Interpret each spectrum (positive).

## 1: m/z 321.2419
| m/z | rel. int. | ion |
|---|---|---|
| 55.0547 | 8 | C4H7+ |
| 57.0704 | 5 | C4H9+ |
| 67.0545 | 9 | C5H7+ |
| 69.0703 | 5 | C5H9+ |
| 79.0545 | 5 | C6H7+ |
| 81.0338 | 5 | C5H5O+ |
| 81.0701 | 17 | C6H9+ |
| 83.0857 | 9 | C6H11+ |
| 91.0542 | 6 | C7H7+ |
| 93.0700 | 10 | C7H9+ |
| 95.0490 | 9 | C6H7O+ |
| 95.0854 | 18 | C7H11+ |
| 97.1010 | 8 | C7H13+ |
| 105.0700 | 7 | C8H9+ |
| 107.0856 | 12 | C8H11+ |
| 109.0649 | 6 | C7H9O+ |
| 109.1014 | 11 | C8H13+ |
| 111.0806 | 6 | C7H11O+ |
| 119.0858 | 9 | C9H11+ |
| 121.1012 | 8 |  |
| 123.0807 | 16 | C8H11O+ |
| 125.0962 | 6 | C8H13O+ |
| 131.0852 | 5 | C10H11+ |
| 133.1010 | 10 |  |
| 137.0960 | 15 | C9H13O+ |
| 145.1014 | 6 | C11H13+ |
| 147.1167 | 7 | C11H15+ |
| 149.0965 | 7 | C10H13O+ |
| 151.1119 | 6 | C10H15O+ |
| 159.1166 | 5 | C12H15+ |
| 163.1117 | 8 | C11H15O+ |
| 177.1275 | 5 | C12H17O+ |
| 191.1430 | 5 | C13H19O+ |
| 275.1994 | 16 |  |
| 293.2114 | 5 | C18H29O3+ (loss of C2H4) |
| 321.2425 | 100 | C20H33O3+ precursor |
ID: A weak lead: FA 18:4;O ethyl ester, C20H32O3, [M+H]+. Estimated probability 0.58. RT = 7.2 min

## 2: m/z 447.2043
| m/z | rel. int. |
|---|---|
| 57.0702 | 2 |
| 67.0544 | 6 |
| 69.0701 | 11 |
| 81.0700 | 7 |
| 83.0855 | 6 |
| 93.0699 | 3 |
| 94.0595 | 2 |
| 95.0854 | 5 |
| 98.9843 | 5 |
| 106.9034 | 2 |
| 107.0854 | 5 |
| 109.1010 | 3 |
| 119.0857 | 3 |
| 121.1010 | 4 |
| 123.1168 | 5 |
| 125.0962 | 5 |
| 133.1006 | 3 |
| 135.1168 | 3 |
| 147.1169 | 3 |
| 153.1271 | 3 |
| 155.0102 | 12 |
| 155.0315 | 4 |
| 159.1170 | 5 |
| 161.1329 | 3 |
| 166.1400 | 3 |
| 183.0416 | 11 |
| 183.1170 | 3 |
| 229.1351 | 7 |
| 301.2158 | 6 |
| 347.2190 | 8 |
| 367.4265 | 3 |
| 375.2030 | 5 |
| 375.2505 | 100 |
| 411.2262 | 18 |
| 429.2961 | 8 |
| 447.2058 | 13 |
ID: Fragments with one fitting formula: 159.1170 C12H15+, 107.0854 C8H11+, 83.0855 C6H11+, 81.0700 C6H9+, 69.0701 C5H9+, 67.0544 C5H7+. RT = 7.3 min

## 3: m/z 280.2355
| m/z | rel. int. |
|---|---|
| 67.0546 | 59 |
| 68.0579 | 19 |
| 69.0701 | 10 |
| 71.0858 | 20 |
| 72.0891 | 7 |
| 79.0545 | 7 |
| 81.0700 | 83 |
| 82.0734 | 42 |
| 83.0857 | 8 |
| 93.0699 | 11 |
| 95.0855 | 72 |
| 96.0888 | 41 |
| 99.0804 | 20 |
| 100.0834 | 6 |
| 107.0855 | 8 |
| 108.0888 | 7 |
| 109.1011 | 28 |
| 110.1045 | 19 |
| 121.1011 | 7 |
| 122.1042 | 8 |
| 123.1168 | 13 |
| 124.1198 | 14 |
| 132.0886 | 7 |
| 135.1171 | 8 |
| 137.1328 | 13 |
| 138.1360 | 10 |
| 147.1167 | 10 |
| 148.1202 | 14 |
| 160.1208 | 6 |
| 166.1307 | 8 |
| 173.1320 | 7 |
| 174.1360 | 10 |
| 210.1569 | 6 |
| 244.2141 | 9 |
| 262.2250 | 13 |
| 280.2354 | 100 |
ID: Composition C18H31O2+; not identified further. Likely class: Fatty Acyls. The selected precursor is its M+1 isotope peak. Estimated probability 0.98. RT = 7.3 min

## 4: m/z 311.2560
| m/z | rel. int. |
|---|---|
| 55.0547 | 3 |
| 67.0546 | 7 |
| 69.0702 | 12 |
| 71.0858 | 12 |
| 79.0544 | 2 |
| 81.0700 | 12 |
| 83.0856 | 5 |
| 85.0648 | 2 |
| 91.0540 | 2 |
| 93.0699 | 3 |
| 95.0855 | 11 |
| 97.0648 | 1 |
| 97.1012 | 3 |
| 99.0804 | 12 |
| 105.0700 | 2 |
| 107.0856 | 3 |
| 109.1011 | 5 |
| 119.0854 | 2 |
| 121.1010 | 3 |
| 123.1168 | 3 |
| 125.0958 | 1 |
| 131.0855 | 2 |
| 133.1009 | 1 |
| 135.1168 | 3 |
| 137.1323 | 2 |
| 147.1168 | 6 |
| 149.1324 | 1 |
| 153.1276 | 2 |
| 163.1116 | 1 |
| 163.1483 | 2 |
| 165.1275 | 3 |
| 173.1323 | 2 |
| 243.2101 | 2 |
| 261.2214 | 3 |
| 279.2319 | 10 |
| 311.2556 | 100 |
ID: Fragments with one fitting formula: 149.1324 C11H17+, 137.1323 C10H17+, 125.0958 C8H13O+, 109.1011 C8H13+, 107.0856 C8H11+, 105.0700 C8H9+, 99.0804 C6H11O+, 97.1012 C7H13+, 97.0648 C6H9O+, 95.0855 C7H11+, 93.0699 C7H9+, 91.0540 C7H7+, 85.0648 C5H9O+, 83.0856 C6H11+, 81.0700 C6H9+, 79.0544 C6H7+, 71.0858 C5H11+, 69.0702 C5H9+, 67.0546 C5H7+. RT = 7.3 min

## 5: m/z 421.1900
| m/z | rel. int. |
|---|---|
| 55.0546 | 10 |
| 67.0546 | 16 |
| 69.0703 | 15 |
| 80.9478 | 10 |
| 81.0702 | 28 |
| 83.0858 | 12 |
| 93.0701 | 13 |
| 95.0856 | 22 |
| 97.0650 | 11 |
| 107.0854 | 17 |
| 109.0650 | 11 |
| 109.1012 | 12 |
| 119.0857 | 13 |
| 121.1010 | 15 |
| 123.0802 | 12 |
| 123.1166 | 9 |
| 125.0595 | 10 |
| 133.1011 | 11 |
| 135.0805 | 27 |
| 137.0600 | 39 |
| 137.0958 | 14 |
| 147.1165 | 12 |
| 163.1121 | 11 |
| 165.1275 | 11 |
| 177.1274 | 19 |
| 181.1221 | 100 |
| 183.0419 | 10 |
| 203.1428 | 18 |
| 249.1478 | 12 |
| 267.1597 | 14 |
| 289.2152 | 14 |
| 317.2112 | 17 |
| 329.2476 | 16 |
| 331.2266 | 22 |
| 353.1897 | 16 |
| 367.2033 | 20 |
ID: Fragments with one fitting formula: 165.1275 C11H17O+, 163.1121 C11H15O+, 147.1165 C11H15+, 137.0958 C9H13O+, 137.0600 C8H9O2+, 135.0805 C9H11O+, 125.0595 C7H9O2+, 123.1166 C9H15+, 123.0802 C8H11O+, 119.0857 C9H11+, 109.1012 C8H13+, 109.0650 C7H9O+, 107.0854 C8H11+, 97.0650 C6H9O+, 95.0856 C7H11+, 93.0701 C7H9+, 83.0858 C6H11+, 81.0702 C6H9+, 69.0703 C5H9+, 67.0546 C5H7+, 55.0546 C4H7+. Tentative formulas, best first: C20H29N4O4S+, score 0.22. RT = 7.2 min

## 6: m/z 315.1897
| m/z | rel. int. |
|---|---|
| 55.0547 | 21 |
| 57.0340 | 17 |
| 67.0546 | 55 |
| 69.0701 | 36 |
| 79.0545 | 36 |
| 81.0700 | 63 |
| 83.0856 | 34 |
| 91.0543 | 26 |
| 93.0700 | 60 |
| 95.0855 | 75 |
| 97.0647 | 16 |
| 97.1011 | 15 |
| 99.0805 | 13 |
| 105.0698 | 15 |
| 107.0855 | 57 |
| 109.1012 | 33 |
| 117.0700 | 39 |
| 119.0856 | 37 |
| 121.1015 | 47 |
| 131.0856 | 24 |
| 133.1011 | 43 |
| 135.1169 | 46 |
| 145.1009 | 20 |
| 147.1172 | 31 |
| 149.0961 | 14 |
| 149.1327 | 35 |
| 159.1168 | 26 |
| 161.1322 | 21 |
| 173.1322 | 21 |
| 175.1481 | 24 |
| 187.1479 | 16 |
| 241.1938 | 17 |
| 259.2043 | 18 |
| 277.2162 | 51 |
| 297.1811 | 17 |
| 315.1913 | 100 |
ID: Fragments with one fitting formula: 173.1322 C13H17+, 161.1322 C12H17+, 159.1168 C12H15+, 149.1327 C11H17+, 149.0961 C10H13O+, 147.1172 C11H15+, 145.1009 C11H13+, 131.0856 C10H11+, 119.0856 C9H11+, 117.0700 C9H9+, 109.1012 C8H13+, 107.0855 C8H11+, 105.0698 C8H9+, 99.0805 C6H11O+, 97.1011 C7H13+, 97.0647 C6H9O+, 95.0855 C7H11+, 93.0700 C7H9+, 91.0543 C7H7+, 83.0856 C6H11+, 81.0700 C6H9+, 79.0545 C6H7+, 69.0701 C5H9+, 67.0546 C5H7+. Commonly read as 91.0543 (benzyl or tropylium), though other structures fit. Tentative formulas, best first: C19H27N2S+, score 0.45. RT = 7.3 min

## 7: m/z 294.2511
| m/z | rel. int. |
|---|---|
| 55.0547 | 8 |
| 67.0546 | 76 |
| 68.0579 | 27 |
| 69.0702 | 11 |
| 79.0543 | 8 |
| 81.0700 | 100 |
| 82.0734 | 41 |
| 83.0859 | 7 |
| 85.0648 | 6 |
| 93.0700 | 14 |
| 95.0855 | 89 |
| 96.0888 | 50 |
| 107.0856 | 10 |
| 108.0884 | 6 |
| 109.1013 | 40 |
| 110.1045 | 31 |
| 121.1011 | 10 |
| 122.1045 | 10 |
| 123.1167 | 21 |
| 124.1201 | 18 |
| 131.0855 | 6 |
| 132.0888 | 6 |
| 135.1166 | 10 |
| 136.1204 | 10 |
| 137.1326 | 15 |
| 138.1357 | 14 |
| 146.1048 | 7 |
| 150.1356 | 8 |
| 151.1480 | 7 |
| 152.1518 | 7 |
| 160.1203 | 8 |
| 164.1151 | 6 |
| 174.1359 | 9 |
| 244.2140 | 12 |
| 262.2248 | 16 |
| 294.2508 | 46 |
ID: Tentative composition C19H33O2+. The selected precursor is its M+1 isotope peak. Estimated probability 0.84. RT = 7.3 min

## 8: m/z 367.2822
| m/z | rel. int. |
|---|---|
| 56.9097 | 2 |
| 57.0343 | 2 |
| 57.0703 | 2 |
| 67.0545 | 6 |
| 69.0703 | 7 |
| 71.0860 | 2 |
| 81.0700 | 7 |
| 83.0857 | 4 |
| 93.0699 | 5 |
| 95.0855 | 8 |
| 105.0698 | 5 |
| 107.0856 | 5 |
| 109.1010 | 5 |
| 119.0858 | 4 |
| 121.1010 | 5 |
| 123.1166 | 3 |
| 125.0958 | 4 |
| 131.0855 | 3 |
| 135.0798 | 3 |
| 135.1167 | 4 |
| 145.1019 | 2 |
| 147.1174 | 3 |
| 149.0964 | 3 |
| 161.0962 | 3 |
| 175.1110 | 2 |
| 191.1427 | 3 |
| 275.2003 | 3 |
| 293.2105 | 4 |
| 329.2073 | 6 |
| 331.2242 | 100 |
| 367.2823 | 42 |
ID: Fragments with one fitting formula: 109.1010 C8H13+, 107.0856 C8H11+, 95.0855 C7H11+, 81.0700 C6H9+, 69.0703 C5H9+, 67.0545 C5H7+. RT = 7.3 min

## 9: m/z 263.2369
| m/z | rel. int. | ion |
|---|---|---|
| 55.0547 | 8 | C4H7+ |
| 57.0704 | 15 | C4H9+ |
| 67.0546 | 54 | C5H7+ |
| 69.0702 | 16 | C5H9+ |
| 71.0858 | 12 | C5H11+ |
| 79.0544 | 11 | C6H7+ |
| 81.0700 | 89 | C6H9+ |
| 83.0856 | 20 | C6H11+ |
| 85.1013 | 7 | C6H13+ |
| 91.0542 | 10 | C7H7+ |
| 93.0699 | 21 | C7H9+ |
| 95.0855 | 95 | C7H11+ |
| 97.0648 | 10 | C6H9O+ |
| 97.1012 | 10 | C7H13+ |
| 99.0804 | 10 | C6H11O+ |
| 105.0699 | 9 | C8H9+ |
| 107.0855 | 18 | C8H11+ |
| 109.1012 | 65 | C8H13+ |
| 111.0804 | 7 | C7H11O+ |
| 119.0855 | 14 | C9H11+ |
| 121.1011 | 25 |  |
| 123.1167 | 29 | C9H15+ |
| 133.1011 | 22 |  |
| 135.1167 | 17 |  |
| 137.1324 | 11 | C10H17+ |
| 147.1167 | 17 | C11H15+ |
| 149.1325 | 16 | C11H17+ |
| 151.1481 | 15 | C11H19+ |
| 161.1323 | 18 | C12H17+ |
| 163.1480 | 15 | C12H19+ |
| 165.1637 | 19 | C12H21+ (loss of C6H10O) |
| 175.1481 | 13 | C13H19+ (loss of C5H12O) |
| 179.1792 | 7 | C13H23+ (loss of C5H8O) |
| 189.1637 | 7 | C14H21+ (loss of C4H10O) |
| 245.2263 | 55 | C18H29+ (loss of H2O) |
| 263.2368 | 100 | C18H31O+ precursor |
ID: Composition C18H31O+; not identified further. Likely class: Fatty Acyls. Estimated probability 1.00. RT = 7.3 min

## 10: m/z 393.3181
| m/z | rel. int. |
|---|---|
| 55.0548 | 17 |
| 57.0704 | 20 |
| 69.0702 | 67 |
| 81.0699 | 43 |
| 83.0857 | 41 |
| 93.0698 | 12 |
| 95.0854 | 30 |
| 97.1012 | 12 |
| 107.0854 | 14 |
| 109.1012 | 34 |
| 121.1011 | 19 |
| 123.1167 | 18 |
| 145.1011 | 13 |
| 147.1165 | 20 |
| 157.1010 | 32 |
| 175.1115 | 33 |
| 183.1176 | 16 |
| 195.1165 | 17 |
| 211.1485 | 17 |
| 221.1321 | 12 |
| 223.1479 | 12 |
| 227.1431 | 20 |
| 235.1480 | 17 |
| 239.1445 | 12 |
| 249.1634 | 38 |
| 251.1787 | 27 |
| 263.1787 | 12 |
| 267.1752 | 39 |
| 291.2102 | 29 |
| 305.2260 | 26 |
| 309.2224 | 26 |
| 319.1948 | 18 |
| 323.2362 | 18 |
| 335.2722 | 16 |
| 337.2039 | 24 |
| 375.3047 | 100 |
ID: Fragments with one fitting formula: 157.1010 C12H13+, 147.1165 C11H15+, 145.1011 C11H13+, 123.1167 C9H15+, 109.1012 C8H13+, 107.0854 C8H11+, 97.1012 C7H13+, 95.0854 C7H11+, 93.0698 C7H9+, 83.0857 C6H11+, 81.0699 C6H9+, 69.0702 C5H9+. RT = 7.4 min

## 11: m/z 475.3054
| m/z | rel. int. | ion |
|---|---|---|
| 55.0546 | 15 | C4H7+ |
| 57.0703 | 14 | C4H9+ |
| 69.0702 | 77 | C5H9+ |
| 81.0701 | 26 | C6H9+ |
| 83.0856 | 98 | C6H11+ |
| 93.0700 | 17 | C7H9+ |
| 95.0856 | 13 | C7H11+ |
| 107.0851 | 10 | C8H11+ |
| 109.0649 | 16 | C7H9O+ |
| 111.0804 | 100 | C7H11O+ |
| 119.0854 | 9 | C9H11+ |
| 123.1166 | 9 | C9H15+ |
| 125.1322 | 20 | C9H17+ |
| 127.0753 | 9 | C7H11O2+ |
| 129.0910 | 17 | C7H13O2+ |
| 131.0853 | 9 | C10H11+ |
| 147.1170 | 9 | C11H15+ |
| 177.0914 | 33 | C11H13O2+ |
| 187.0760 | 9 | C12H11O2+ |
| 187.1480 | 8 | C14H19+ |
| 189.0911 | 8 | C12H13O2+ |
| 203.0705 | 10 | C12H11O3+ |
| 205.0857 | 11 | C12H13O3+ |
| 213.1267 | 9 | C15H17O+ |
| 217.1211 | 8 |  |
| 231.1380 | 16 | C15H19O2+ |
| 241.1204 | 8 |  |
| 283.2050 | 8 | C20H27O+ |
| 301.2157 | 10 | C20H29O2+ |
| 317.1709 | 8 |  |
| 331.2262 | 11 | C21H31O3+ |
| 385.2350 | 81 |  |
| 403.2475 | 8 | C24H35O5+ (loss of C4H8O) |
| 421.2130 | 15 |  |
| 439.2844 | 8 | C28H39O4+ (loss of 2 H2O) |
| 475.3105 | 13 | C28H43O6+ precursor |
ID: Tentative composition C28H43O6+. Estimated probability 0.80. RT = 7.4 min.
Candidates, with the chance of each: CC(=O)C1CC(OC(=O)C=C(C)C(C)C)C2(O)C3CC=C4CC(O)CCC4(C)C3CC2(O)C1C as [M+H]+, p=0.14; 24(28)-Dehydromakisterone, C=C(CC(O)C(C)(O)C1CCC2(O)C3=CC(=O)C4CC(O)C(O)CC4(C)C3CCC12C)C(C)(C)O as [M+H-H2O]+, p=0.12; C=C1CC(C(C)(O)C2CCC3(O)C4=CC(=O)C5CC(O)C(O)CC5(C)C4CCC23C)OC1(C)C as [M+H]+, p=0.05; C=C1CC(O)C(C)(C2CCC3(O)C4=CC(=O)C5CC(O)C(O)CC5(C)C4CCC23C)OC1(C)C as [M+H]+, p=0.04; none of these, p=0.65

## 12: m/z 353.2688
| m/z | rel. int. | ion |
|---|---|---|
| 57.0703 | 11 | C4H9+ |
| 67.0546 | 51 | C5H7+ |
| 69.0701 | 21 | C5H9+ |
| 71.0858 | 12 | C5H11+ |
| 79.0544 | 24 | C6H7+ |
| 81.0700 | 84 | C6H9+ |
| 83.0856 | 14 | C6H11+ |
| 91.0543 | 10 | C7H7+ |
| 93.0699 | 38 | C7H9+ |
| 95.0855 | 77 | C7H11+ |
| 97.1013 | 13 | C7H13+ |
| 99.0803 | 13 | C6H11O+ |
| 105.0698 | 14 | C8H9+ |
| 107.0855 | 42 | C8H11+ |
| 109.1012 | 44 | C8H13+ |
| 117.0697 | 10 | C9H9+ |
| 119.0853 | 14 | C9H11+ |
| 121.1011 | 41 |  |
| 123.1168 | 25 | C9H15+ |
| 131.0855 | 18 | C10H11+ |
| 133.1009 | 16 |  |
| 135.1167 | 39 |  |
| 137.1324 | 15 | C10H17+ |
| 145.1010 | 22 | C11H13+ |
| 147.1167 | 15 | C11H15+ |
| 149.1324 | 36 | C11H17+ |
| 159.1169 | 18 | C12H15+ |
| 161.1325 | 21 | C12H17+ |
| 163.1480 | 26 | C12H19+ |
| 173.1323 | 23 | C13H17+ |
| 177.1638 | 15 | C13H21+ |
| 187.1479 | 14 | C14H19+ |
| 243.2107 | 32 | C18H27+ |
| 261.2212 | 100 | C18H29O+ (loss of C3H8O3) |
| 279.2319 | 22 | C18H31O2+ (loss of C3H6O2) |
| 353.2675 | 19 | C21H37O4+ precursor |
ID: A weak lead: MG 18:3, C21H36O4, [M+H]+. Estimated probability 0.57. RT = 7.3 min

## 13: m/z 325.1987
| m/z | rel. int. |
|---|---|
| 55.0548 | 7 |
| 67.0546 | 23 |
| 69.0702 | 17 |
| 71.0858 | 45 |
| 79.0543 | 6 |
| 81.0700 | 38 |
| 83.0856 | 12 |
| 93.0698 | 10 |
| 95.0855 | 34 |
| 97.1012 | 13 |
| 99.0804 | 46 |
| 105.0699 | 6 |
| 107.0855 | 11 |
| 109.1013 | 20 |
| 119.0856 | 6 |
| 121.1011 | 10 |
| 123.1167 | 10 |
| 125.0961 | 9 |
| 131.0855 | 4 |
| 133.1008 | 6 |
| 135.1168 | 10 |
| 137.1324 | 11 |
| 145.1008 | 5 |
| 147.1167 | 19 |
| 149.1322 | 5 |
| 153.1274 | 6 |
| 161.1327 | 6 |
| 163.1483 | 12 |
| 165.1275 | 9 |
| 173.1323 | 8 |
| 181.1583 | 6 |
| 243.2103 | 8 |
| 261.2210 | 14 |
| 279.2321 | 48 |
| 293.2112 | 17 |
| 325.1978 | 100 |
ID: Fragments with one fitting formula: 173.1323 C13H17+, 163.1483 C12H19+, 161.1327 C12H17+, 153.1274 C10H17O+, 149.1322 C11H17+, 147.1167 C11H15+, 145.1008 C11H13+, 137.1324 C10H17+, 131.0855 C10H11+, 125.0961 C8H13O+, 123.1167 C9H15+, 119.0856 C9H11+, 109.1013 C8H13+, 107.0855 C8H11+, 105.0699 C8H9+, 99.0804 C6H11O+, 97.1012 C7H13+, 95.0855 C7H11+, 93.0698 C7H9+, 83.0856 C6H11+, 81.0700 C6H9+, 79.0543 C6H7+, 71.0858 C5H11+, 69.0702 C5H9+, 67.0546 C5H7+. RT = 7.3 min

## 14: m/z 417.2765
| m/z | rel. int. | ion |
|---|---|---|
| 55.0547 | 22 | C4H7+ |
| 57.0340 | 31 | C3H5O+ |
| 67.0545 | 71 | C5H7+ |
| 69.0702 | 40 | C5H9+ |
| 79.0543 | 24 | C6H7+ |
| 81.0700 | 100 | C6H9+ |
| 83.0856 | 21 | C6H11+ |
| 85.0648 | 22 | C5H9O+ |
| 91.0541 | 13 | C7H7+ |
| 93.0698 | 39 | C7H9+ |
| 95.0855 | 88 | C7H11+ |
| 97.1012 | 12 | C7H13+ |
| 105.0698 | 15 | C8H9+ |
| 107.0855 | 34 | C8H11+ |
| 109.1011 | 49 | C8H13+ |
| 119.0854 | 14 | C9H11+ |
| 121.1011 | 32 |  |
| 123.1167 | 21 | C9H15+ |
| 131.0856 | 16 | C10H11+ |
| 133.1011 | 16 |  |
| 135.1167 | 24 |  |
| 137.1323 | 11 | C10H17+ |
| 145.1010 | 12 | C11H13+ |
| 147.1169 | 13 | C11H15+ |
| 149.1324 | 18 | C11H17+ |
| 159.1166 | 11 | C12H15+ |
| 161.1324 | 12 | C12H17+ |
| 163.1481 | 11 | C12H19+ |
| 173.1321 | 12 | C13H17+ |
| 177.1637 | 8 | C13H21+ |
| 187.1481 | 8 | C14H19+ |
| 243.2102 | 10 | C18H27+ |
| 261.2210 | 21 | C18H29O+ |
| 335.2581 | 29 |  |
| 381.2999 | 10 |  |
| 417.2762 | 83 | C27H38NaO2+ precursor |
ID: Tentative composition C27H38NaO2+. This ion alone may not settle the call. Estimated probability 0.87. RT = 7.3 min

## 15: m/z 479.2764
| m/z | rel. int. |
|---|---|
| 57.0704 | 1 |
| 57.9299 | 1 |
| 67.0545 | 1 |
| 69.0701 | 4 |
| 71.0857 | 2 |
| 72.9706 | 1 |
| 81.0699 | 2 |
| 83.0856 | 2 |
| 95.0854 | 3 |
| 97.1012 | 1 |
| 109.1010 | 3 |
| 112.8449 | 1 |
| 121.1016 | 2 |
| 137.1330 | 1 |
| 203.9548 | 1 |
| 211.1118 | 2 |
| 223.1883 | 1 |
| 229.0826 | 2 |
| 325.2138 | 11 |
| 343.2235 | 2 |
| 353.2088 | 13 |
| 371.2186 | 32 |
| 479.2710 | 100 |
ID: Fragments with one fitting formula: 109.1010 C8H13+, 95.0854 C7H11+, 83.0856 C6H11+, 81.0699 C6H9+, 71.0857 C5H11+, 69.0701 C5H9+. Tentative formulas, best first: C23H44O8P+, score 0.50. RT = 7.3 min

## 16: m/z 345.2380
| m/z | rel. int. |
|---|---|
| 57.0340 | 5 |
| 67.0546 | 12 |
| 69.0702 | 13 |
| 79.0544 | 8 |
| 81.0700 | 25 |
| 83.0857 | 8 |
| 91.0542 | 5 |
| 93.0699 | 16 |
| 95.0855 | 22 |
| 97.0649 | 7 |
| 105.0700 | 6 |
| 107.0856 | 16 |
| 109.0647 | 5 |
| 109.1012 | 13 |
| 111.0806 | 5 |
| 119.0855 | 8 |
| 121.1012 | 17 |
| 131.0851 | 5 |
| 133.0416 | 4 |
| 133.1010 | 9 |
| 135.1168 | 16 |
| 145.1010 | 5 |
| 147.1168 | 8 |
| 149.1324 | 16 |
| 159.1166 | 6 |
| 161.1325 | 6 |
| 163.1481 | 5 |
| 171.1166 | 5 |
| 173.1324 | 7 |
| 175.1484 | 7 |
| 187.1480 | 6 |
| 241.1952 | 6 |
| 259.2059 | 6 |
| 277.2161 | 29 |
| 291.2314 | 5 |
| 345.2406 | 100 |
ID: Fragments with one fitting formula: 163.1481 C12H19+, 149.1324 C11H17+, 147.1168 C11H15+, 145.1010 C11H13+, 131.0851 C10H11+, 119.0855 C9H11+, 111.0806 C7H11O+, 109.1012 C8H13+, 109.0647 C7H9O+, 107.0856 C8H11+, 105.0700 C8H9+, 97.0649 C6H9O+, 95.0855 C7H11+, 93.0699 C7H9+, 91.0542 C7H7+, 83.0857 C6H11+, 81.0700 C6H9+, 79.0544 C6H7+, 69.0702 C5H9+, 67.0546 C5H7+. Commonly read as 91.0542 (benzyl or tropylium), though other structures fit. RT = 7.2 min

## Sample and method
Source given for the study: environmental samples
Acquired on: Q Exactive
Preparation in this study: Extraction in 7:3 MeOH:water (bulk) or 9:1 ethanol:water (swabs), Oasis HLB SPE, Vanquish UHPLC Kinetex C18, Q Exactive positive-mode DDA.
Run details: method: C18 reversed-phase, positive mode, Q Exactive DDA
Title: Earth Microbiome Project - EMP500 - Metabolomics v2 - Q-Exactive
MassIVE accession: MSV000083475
